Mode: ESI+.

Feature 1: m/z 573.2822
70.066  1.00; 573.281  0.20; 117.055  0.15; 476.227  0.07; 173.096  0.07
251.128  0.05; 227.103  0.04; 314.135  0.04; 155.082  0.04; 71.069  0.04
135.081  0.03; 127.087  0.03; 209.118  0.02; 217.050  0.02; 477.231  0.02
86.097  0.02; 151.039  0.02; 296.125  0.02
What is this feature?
By mass alone: 117.055 C5H9O3+, 70.066 C4H8N+. Observed at 6.0 min.

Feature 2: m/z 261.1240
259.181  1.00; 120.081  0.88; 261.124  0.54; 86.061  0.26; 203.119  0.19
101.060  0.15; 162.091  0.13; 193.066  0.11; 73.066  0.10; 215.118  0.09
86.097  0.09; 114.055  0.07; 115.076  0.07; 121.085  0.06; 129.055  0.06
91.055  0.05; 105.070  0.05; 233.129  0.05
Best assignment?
Ion C14H17N2O3+, likely [M+H]+ of C14H16N2O3; structure open. Observed at 6.0 min.
Peak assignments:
  m/z 73.066 C4H9O+
  m/z 86.061 C4H8NO+
  m/z 86.097 C5H12N+
  m/z 91.055 C7H7+
  m/z 101.060 C5H9O2+
  m/z 105.070 C8H9+
  m/z 114.055 C5H8NO2+
  m/z 115.076 C6H11O2+
  m/z 120.081 C8H10N+
  m/z 129.055 C6H9O3+
  m/z 162.091 C10H12NO+
  m/z 203.119 C12H15N2O+
  m/z 215.118 C13H15N2O+
  m/z 233.129 C13H17N2O2+
  m/z 261.124 C14H17N2O3+ (precursor)

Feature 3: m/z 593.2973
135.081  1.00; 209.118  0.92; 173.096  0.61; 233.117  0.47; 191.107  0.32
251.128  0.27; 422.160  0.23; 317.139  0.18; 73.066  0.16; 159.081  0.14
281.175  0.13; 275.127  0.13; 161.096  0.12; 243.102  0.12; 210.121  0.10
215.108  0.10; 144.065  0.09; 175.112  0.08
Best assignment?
Tentative formulas, best first: C31H45O11+ (93% of fragment height). By mass alone: 144.065 C6H10NO3+, 73.066 C4H9O+. Observed at 6.0 min.

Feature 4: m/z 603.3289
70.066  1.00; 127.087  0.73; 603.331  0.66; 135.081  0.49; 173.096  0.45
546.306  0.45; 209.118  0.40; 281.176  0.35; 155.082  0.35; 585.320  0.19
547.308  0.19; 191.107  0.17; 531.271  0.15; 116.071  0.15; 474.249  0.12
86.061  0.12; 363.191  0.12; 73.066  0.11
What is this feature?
Tentative formulas, best first: C32H47N2O9+ (93% of fragment height). Mass differences fit H2O to 585.320. By mass alone: 127.087 C6H11N2O+, 116.071 C5H10NO2+, 86.061 C4H8NO+, 73.066 C4H9O+, 70.066 C4H8N+. Observed at 6.0 min.

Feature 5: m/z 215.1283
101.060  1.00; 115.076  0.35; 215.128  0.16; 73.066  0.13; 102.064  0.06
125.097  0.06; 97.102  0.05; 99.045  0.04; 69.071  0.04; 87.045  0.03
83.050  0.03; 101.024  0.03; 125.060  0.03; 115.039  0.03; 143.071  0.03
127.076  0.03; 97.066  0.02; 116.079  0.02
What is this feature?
Ion formula probably C11H19O4+. Observed at 6.1 min.
Peak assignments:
  m/z 73.066 C4H9O+
  m/z 97.102 C7H13+
  m/z 99.045 C5H7O2+
  m/z 101.060 C5H9O2+
  m/z 115.076 C6H11O2+
  m/z 125.097 C8H13O+
  m/z 215.128 C11H19O4+ (precursor)

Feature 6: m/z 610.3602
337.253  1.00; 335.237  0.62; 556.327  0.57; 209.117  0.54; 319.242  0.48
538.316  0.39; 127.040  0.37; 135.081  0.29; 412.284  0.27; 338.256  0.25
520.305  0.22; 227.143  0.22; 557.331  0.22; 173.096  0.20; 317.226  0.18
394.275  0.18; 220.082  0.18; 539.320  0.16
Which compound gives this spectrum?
Tentative formulas, best first: C32H52NO10+ (92% of fragment height). By mass alone: 127.040 C6H7O3+. Observed at 6.1 min.

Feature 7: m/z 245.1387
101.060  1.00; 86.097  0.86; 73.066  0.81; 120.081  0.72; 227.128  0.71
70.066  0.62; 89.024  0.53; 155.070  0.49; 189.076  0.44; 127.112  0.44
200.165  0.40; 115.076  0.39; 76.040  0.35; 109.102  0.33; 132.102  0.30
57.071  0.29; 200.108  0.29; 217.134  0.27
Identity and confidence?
Mass differences fit C4H8 to 189.076. By mass alone: 127.112 C8H15O+, 120.081 C8H10N+, 115.076 C6H11O2+, 109.102 C8H13+, 101.060 C5H9O2+, 89.024 C3H5O3+, 86.097 C5H12N+, 73.066 C4H9O+, 70.066 C4H8N+. Observed at 6.2 min.

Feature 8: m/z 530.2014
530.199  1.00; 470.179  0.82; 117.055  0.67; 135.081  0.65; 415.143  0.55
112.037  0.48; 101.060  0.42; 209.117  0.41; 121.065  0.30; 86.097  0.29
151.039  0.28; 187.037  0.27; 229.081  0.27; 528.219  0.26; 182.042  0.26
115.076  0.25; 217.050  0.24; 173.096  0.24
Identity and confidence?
By mass alone: 117.055 C5H9O3+, 101.060 C5H9O2+, 86.097 C5H12N+. Observed at 6.2 min.

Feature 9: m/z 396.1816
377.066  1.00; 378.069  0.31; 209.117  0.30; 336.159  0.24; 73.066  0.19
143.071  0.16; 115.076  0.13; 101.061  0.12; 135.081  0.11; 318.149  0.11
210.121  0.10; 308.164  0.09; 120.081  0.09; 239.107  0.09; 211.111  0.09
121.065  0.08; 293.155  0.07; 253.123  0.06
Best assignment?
Likely metal adduct ion. Observed at 6.2 min.

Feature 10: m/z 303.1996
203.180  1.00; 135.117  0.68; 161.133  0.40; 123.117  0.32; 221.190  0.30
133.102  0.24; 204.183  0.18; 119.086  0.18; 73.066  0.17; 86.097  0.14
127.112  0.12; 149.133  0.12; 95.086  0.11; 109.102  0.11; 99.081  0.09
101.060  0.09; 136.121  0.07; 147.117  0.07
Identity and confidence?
By mass alone: 127.112 C8H15O+, 123.117 C9H15+, 109.102 C8H13+, 101.060 C5H9O2+, 99.081 C6H11O+, 95.086 C7H11+, 86.097 C5H12N+, 73.066 C4H9O+. Observed at 6.2 min.

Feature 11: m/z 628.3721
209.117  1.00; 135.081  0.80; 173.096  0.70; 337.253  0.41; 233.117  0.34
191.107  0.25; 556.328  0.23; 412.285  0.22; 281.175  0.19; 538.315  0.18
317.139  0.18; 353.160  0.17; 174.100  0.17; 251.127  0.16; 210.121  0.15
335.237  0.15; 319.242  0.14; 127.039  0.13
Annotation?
Not annotated. Observed at 6.3 min.

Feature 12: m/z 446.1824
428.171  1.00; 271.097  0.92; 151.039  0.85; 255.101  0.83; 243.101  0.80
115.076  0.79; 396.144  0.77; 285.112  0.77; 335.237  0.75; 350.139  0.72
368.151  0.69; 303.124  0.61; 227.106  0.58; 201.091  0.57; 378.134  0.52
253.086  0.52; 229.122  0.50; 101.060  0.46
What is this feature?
Ion formula probably C23H28NO8+. This scan alone may not settle the call. Observed at 6.3 min.
Peak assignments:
  m/z 101.060 C5H9O2+
  m/z 115.076 C6H11O2+
  m/z 151.039 C8H7O3+
  m/z 201.091 C13H13O2+
  m/z 227.106 C15H15O2+
  m/z 229.122 C15H17O2+
  m/z 243.101 C15H15O3+
  m/z 253.086 C16H13O3+
  m/z 255.101 C16H15O3+
  m/z 271.097 C16H15O4+
  m/z 285.112 C17H17O4+
  m/z 303.124 C17H19O5+
  m/z 350.139 C21H20NO4+
  m/z 368.151 C21H22NO5+
  m/z 378.134 C22H20NO5+
  m/z 396.144 C22H22NO6+
  m/z 428.171 C23H26NO7+

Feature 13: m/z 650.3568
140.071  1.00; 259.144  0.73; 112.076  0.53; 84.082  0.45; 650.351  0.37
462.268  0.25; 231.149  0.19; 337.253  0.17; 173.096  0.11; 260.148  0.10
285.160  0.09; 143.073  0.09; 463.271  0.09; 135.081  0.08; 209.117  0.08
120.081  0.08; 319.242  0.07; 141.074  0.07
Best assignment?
By mass alone: 120.081 C8H10N+, 112.076 C6H10NO+, 84.082 C5H10N+. Observed at 6.3 min.

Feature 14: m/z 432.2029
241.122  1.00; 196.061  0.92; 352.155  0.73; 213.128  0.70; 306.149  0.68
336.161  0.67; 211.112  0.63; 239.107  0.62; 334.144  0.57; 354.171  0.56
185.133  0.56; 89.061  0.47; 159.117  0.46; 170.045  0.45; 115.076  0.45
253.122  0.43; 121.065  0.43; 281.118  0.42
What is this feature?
Likely calcium adduct ion: CaC17H34N3O7+. Observed at 6.3 min.

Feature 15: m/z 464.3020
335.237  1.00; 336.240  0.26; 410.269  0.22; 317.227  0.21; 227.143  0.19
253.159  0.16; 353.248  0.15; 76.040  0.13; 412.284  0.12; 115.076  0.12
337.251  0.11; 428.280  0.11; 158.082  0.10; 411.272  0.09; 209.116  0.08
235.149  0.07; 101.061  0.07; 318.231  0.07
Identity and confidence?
[M+H]+ of C26H41NO6; best candidate, uncertain: 7-oxo-glycodeoxycholate, CC(CCC(=O)NCC(=O)O)C1CCC2C3C(=O)CC4CC(O)CCC4(C)C3CC(O)C12C. Observed at 6.3 min.
Peak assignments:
  m/z 76.040 C2H6NO2+
  m/z 101.061 C5H9O2+
  m/z 115.076 C6H11O2+
  m/z 158.082 C7H12NO3+
  m/z 227.143 C16H19O+
  m/z 235.149 C18H19+
  m/z 253.159 C18H21O+
  m/z 317.227 C24H29+
  m/z 335.237 C24H31O+
  m/z 353.248 C24H33O2+
  m/z 410.269 C26H36NO3+
  m/z 428.280 C26H38NO4+
Ranked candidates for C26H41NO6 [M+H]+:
  7-oxo-glycodeoxycholate, CC(CCC(=O)NCC(=O)O)C1CCC2C3C(=O)CC4CC(O)CCC4(C)C3CC(O)C12C (0.52)
  something else (0.48)

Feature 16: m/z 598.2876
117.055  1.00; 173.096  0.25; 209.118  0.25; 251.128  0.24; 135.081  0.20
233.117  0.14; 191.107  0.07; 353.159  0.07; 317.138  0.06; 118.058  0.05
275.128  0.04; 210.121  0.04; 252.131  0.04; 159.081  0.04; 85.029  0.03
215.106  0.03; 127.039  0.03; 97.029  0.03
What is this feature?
By mass alone: 117.055 C5H9O3+. Observed at 6.3 min.

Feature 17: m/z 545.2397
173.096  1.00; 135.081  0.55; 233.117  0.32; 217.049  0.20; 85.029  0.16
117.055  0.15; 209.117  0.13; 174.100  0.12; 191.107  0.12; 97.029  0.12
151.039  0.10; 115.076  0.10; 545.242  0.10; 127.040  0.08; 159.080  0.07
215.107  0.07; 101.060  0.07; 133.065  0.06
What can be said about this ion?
Tentative formulas, best first: C33H34N2NaO4+ (97% of fragment height). By mass alone: 127.040 C6H7O3+, 117.055 C5H9O3+, 115.076 C6H11O2+, 101.060 C5H9O2+, 97.029 C5H5O2+, 85.029 C4H5O2+. Observed at 6.3 min.

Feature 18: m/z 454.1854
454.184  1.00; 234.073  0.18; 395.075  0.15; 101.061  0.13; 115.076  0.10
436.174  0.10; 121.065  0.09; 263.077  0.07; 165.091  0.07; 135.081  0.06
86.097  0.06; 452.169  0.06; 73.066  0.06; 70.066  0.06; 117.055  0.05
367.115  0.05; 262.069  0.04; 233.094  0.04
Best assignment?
By mass alone: 117.055 C5H9O3+, 115.076 C6H11O2+, 101.061 C5H9O2+, 86.097 C5H12N+, 73.066 C4H9O+, 70.066 C4H8N+. Observed at 6.3 min.

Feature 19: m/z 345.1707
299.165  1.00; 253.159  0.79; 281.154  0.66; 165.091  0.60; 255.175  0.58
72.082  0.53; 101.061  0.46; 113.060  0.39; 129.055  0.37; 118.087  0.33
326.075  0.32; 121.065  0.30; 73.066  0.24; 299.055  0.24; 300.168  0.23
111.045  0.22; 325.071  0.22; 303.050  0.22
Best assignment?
By mass alone: 129.055 C6H9O3+, 118.087 C5H12NO2+, 113.060 C6H9O2+, 111.045 C6H7O2+, 101.061 C5H9O2+, 73.066 C4H9O+, 72.082 C4H10N+. Observed at 6.3 min.

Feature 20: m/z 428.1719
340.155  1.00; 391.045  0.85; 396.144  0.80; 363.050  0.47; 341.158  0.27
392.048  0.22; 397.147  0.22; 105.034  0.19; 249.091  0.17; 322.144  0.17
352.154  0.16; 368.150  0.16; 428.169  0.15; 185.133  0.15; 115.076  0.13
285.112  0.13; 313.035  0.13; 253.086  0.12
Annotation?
By mass alone: 115.076 C6H11O2+. Observed at 6.3 min.

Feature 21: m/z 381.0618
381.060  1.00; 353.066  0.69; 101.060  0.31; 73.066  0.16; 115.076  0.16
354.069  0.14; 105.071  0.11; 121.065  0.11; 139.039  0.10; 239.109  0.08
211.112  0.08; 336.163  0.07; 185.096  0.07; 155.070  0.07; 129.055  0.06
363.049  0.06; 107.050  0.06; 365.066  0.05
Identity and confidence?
Tentative formulas, best first: C20H13O8+ (74% of fragment height). If right, neutral C20H12O8, [M+H]+. By mass alone: 115.076 C6H11O2+, 107.050 C7H7O+, 105.071 C8H9+, 101.060 C5H9O2+, 73.066 C4H9O+. Observed at 6.4 min.

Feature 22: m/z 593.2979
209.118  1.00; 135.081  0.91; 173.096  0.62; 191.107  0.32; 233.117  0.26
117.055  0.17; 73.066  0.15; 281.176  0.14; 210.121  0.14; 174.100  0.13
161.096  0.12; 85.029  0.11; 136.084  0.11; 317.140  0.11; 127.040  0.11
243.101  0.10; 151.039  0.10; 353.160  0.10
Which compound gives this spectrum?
By mass alone: 127.040 C6H7O3+, 117.055 C5H9O3+, 85.029 C4H5O2+, 73.066 C4H9O+. Observed at 6.4 min.

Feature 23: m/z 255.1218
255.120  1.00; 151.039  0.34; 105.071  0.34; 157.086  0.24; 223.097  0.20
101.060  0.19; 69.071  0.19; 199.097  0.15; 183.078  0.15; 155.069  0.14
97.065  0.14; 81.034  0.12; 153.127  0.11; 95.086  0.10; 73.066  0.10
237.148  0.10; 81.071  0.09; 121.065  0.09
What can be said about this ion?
Tentative formulas, best first: C13H19O5+ (82% of fragment height). Mass differences fit CH4O to 223.097. By mass alone: 105.071 C8H9+, 101.060 C5H9O2+, 97.065 C6H9O+, 95.086 C7H11+, 81.071 C6H9+, 81.034 C5H5O+, 73.066 C4H9O+, 69.071 C5H9+. Observed at 6.4 min.

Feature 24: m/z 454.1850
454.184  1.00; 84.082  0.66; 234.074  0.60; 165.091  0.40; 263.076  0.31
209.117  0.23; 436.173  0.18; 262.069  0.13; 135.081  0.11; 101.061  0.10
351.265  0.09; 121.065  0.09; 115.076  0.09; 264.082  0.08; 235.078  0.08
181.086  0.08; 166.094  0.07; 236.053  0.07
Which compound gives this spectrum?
By mass alone: 101.061 C5H9O2+, 84.082 C5H10N+. Observed at 6.5 min.

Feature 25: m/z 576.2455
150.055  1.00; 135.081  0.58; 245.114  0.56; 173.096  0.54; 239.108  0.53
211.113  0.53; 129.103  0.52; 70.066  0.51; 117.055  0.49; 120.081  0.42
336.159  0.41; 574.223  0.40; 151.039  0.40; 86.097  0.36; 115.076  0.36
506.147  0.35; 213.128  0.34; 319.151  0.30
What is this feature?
By mass alone: 120.081 C8H10N+, 117.055 C5H9O3+, 115.076 C6H11O2+, 86.097 C5H12N+, 70.066 C4H8N+. Observed at 6.5 min.

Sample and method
Sample origin: Fusarium fujikuroi
Instrument: Q Exactive
Study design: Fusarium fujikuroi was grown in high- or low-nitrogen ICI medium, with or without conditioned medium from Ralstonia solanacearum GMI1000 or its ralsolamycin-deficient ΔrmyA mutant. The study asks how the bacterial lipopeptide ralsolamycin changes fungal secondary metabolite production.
Sample: material: culture extract; treatment: conditioned medium of R. solanacearum GMI1000 (ralsolamycin producer); medium: low-nitrogen ICI medium (6 mM NH4NO3)
Data set: Fusarium
Tags: Co-Culture 10% ICI 100% ICI
Accession: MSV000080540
